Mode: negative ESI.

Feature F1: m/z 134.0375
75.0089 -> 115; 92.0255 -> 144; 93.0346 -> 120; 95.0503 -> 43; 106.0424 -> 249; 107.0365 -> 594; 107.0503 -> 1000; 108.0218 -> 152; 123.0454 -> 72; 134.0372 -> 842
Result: Losses from the precursor: CO to 106.0424. By mass alone: 93.0346 C6H5O-, 92.0255 C4H2N3-. Collision energy 27.5.

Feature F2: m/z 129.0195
55.0187 -> 159 [C3H3O- (C2H2O3 lost)]; 57.0345 -> 423 [C3H5O- (C2O3 lost)]; 67.0189 -> 997 [C4H3O- (CH2O3 lost)]; 68.9982 -> 192 [C3HO2- (C2H4O2 lost)]; 71.0137 -> 162 [C3H3O2- (C2H2O2 lost)]; 72.9930 -> 95 [C2HO3- (C3H4O lost)]; 85.0295 -> 458 [C4H5O2- (CO2 lost)]; 87.0086 -> 123 [C3H3O3- (C2H2O lost)]; 88.0404 -> 1000; 129.0198 -> 280 [precursor]
Result: Ion formula C5H5O4-; adduct and structure open. (p = 1.00). Collision energy 27.5.

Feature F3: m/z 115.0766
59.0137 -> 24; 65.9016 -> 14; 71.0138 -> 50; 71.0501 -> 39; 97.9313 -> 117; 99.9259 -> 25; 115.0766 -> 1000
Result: Ion formula probably C6H11O2-. This spectrum alone may not be enough to confirm it. Collision energy 27.5.

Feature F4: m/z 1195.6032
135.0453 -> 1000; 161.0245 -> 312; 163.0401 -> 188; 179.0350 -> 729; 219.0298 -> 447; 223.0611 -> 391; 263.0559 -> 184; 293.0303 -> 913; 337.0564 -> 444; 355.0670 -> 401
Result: No confident match or formula. Collision energy 27.5.

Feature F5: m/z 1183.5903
85.0295 -> 69 [C4H5O2-]; 89.0245 -> 29 [C3H5O3-]; 95.0139 -> 26 [C5H3O2-]; 97.0295 -> 42 [C5H5O2-]; 99.0089 -> 53 [C4H3O3-]; 101.0244 -> 40 [C4H5O3-]; 113.0245 -> 78 [C5H5O3-]; 125.0245 -> 93 [C6H5O3-]; 1165.5806 -> 55 [C59H89O23- (H2O lost)]; 1183.5906 -> 1000 [precursor]
Result: Ion formula probably C59H91O24-. (p = 0.63). Collision energy 27.5.

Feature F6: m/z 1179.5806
85.0295 -> 97 [C4H5O2-]; 101.0246 -> 69 [C4H5O3-]; 113.0245 -> 110 [C5H5O3-]; 1119.5593 -> 1000 [C54H87O24- (C2H4O2 lost)]; 1120.5621 -> 198
Result: Ion C56H91O26-, likely [M+CH3COO]- of C54H88O24; structure open. (p = 0.84). Collision energy 27.5.

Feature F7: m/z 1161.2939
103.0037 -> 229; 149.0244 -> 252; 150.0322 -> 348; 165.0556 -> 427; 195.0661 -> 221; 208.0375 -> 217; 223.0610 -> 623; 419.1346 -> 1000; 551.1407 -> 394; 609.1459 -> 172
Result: By mass alone: 149.0244 C8H5O3-, 103.0037 C3H3O4-. Collision energy 27.5.

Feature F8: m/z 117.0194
73.0295 -> 1000 [C3H5O2- (CO2 lost)]; 99.0088 -> 80 [C4H3O3- (H2O lost)]; 117.0194 -> 125 [precursor]
Result: Likely Succinic acid, O=C(O)CCC(=O)O (C4H6O4, [M-H]-). (p = 0.73). Collision energy 27.5.
Possible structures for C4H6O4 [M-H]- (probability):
  0.73 Succinic acid, O=C(O)CCC(=O)O
  0.27 other

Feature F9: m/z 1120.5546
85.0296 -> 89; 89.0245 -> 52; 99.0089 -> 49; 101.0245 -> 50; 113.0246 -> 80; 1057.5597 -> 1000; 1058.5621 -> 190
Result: By mass alone: 113.0246 C5H5O3-, 89.0245 C3H5O3-, 85.0296 C4H5O2-. Collision energy 27.5.

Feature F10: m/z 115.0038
69.8867 -> 63; 71.0138 -> 1000 [C3H3O2- (CO2 lost)]; 74.0249 -> 84; 115.0036 -> 102 [precursor]
Result: Likely Fumaric acid, O=C(O)C=CC(=O)O (C4H4O4, [M-H]-). (p = 0.80). Collision energy 27.5.
Possible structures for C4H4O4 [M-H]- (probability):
  0.80 Fumaric acid, O=C(O)C=CC(=O)O
  0.20 other

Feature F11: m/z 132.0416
71.0138 -> 244; 72.0091 -> 620 [C2H2NO2- (CH4N2O lost)]; 88.0404 -> 733; 89.0357 -> 1000 [C2H5N2O2- (HNCO lost)]; 115.0038 -> 268
Result: Ion C3H6N3O3-, likely [M-H]- of C3H7N3O3; structure open. (p = 0.87). Collision energy 27.5.

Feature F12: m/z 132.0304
71.0138 -> 216 [C3H3O2- (CH3NO2 lost)]; 72.0091 -> 586 [C2H2NO2- (C2H4O2 lost)]; 88.0404 -> 684 [C3H6NO2- (CO2 lost)]; 89.0357 -> 1000; 115.0037 -> 272 [C4H3O4- (NH3 lost)]; 132.0303 -> 160 [precursor]
Result: Ion formula probably C4H6NO4-. This spectrum alone may not be enough to confirm it. (p = 0.77). Collision energy 27.5.

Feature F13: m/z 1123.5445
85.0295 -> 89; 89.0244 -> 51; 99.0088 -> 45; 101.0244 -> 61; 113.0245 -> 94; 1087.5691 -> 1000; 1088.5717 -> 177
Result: Losses from the precursor: HCl to 1087.5691. By mass alone: 113.0245 C5H5O3-, 101.0244 C4H5O3-, 89.0244 C3H5O3-, 85.0295 C4H5O2-. Collision energy 27.5.

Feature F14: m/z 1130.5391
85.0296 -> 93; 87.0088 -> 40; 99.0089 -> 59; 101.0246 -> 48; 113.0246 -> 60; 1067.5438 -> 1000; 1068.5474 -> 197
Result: By mass alone: 113.0246 C5H5O3-, 99.0089 C4H3O3-, 85.0296 C4H5O2-. Collision energy 27.5.

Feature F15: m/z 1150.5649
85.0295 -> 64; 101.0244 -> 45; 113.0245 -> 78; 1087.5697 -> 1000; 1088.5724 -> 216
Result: By mass alone: 113.0245 C5H5O3-, 85.0295 C4H5O2-. Collision energy 27.5.

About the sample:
Organism listed for the study: Pterocarpus macrocarpus
MS platform: Q Exactive
Dataset: Reference metabolome of Pterocarpus macrocarpus, several tissues, redundant spectra removed
